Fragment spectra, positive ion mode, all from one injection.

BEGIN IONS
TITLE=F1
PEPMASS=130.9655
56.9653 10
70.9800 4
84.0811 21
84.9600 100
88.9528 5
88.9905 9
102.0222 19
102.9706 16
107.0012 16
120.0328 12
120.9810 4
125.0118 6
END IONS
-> Likely inorganic or metal-containing ion. (p = 0.80). RT 0.6 min.

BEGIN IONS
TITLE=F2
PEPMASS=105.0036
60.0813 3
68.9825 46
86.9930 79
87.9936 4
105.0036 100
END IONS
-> Likely magnesium adduct ion: MgCH5O4+. This scan alone may not settle the call. (p = 0.90). RT 0.6 min.

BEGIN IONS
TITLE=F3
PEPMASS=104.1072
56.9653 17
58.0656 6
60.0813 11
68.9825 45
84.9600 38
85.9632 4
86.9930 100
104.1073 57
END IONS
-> Ion formula C5H14NO+; adduct and structure open. Some main peaks are unassigned, so the spectrum may be mixed. RT 0.6 min.

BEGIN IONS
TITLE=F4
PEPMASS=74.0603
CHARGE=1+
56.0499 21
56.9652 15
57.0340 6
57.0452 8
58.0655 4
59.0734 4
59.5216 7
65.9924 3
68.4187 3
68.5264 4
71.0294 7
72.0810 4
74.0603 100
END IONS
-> Tentative composition C3H8NO+. This scan alone may not settle the call. RT 0.6 min.

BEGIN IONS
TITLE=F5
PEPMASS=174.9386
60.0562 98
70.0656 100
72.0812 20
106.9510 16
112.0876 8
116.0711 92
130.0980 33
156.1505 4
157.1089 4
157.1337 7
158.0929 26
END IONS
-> No formula scored well. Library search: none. RT 0.7 min.

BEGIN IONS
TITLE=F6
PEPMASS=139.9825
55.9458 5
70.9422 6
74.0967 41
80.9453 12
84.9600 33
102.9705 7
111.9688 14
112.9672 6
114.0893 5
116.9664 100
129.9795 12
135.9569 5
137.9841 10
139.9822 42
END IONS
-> Likely inorganic or metal-containing ion. (p = 0.80). RT 0.6 min.

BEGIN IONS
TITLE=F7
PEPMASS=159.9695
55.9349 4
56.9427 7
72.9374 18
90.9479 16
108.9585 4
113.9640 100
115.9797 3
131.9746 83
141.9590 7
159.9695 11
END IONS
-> Likely inorganic or metal-containing ion. (p = 0.80). RT 0.6 min.

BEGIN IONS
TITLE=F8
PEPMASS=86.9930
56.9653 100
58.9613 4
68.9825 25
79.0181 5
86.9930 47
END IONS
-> Likely inorganic or metal-containing ion. This scan alone may not settle the call. (p = 0.78). RT 0.6 min.

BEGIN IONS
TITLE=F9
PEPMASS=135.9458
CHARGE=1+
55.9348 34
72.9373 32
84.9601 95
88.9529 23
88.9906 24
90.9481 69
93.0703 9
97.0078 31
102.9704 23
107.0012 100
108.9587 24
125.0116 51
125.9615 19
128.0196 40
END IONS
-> Likely inorganic or metal-containing ion. (p = 0.80). RT 0.6 min.

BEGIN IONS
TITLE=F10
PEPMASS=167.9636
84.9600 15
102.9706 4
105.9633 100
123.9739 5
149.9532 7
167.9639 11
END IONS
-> Likely inorganic or metal-containing ion. (p = 0.80). RT 0.6 min.

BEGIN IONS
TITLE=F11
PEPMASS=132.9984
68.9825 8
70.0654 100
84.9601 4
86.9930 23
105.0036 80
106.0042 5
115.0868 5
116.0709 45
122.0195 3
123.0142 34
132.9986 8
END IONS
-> Likely magnesium adduct ion: MgC2H5O5+. (p = 0.75). RT 0.6 min.

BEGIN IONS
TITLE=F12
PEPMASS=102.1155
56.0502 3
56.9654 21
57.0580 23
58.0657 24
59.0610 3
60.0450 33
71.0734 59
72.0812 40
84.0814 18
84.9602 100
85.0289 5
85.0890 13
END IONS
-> Neutral losses: NH3 to 85.0890, CH5N to 71.0734, C2H7N to 57.0580. No formula scored well. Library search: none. RT 0.7 min.

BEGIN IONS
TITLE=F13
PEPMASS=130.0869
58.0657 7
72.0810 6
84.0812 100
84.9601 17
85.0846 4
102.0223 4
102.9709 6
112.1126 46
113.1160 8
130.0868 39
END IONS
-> Likely formula C6H11NO2 ([M+H]+, ion C6H12NO2+). Likely class: Carboxylic acids and derivatives. This scan alone may not settle the call. (p = 0.88). RT 0.6 min.
Possible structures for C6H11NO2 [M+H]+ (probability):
  Pipecolic acid, O=C(O)C1CCCCN1 (31%)
  not listed (69%)
Assigned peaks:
  130.0868 C6H12NO2+ (precursor)
  84.0812 C5H10N+ (loss of CH2O2)
  72.0810 C4H10N+ (loss of C2H2O2)
  58.0657 C3H8N+ (loss of C3H4O2)

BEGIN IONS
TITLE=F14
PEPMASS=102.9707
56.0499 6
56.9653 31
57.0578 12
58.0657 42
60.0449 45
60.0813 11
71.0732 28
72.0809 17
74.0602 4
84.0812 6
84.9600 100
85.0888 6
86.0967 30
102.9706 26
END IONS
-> Likely inorganic or metal-containing ion. (p = 0.80). RT 0.7 min.

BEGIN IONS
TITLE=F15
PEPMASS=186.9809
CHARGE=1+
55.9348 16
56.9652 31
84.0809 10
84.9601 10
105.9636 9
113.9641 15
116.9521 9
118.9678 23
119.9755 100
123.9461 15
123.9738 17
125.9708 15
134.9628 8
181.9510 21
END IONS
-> Likely inorganic or metal-containing ion. (p = 0.65). RT 0.6 min.

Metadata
Method: positive mode, data-dependent MS2, Q Exactive
Run type: pooled QC
Dataset: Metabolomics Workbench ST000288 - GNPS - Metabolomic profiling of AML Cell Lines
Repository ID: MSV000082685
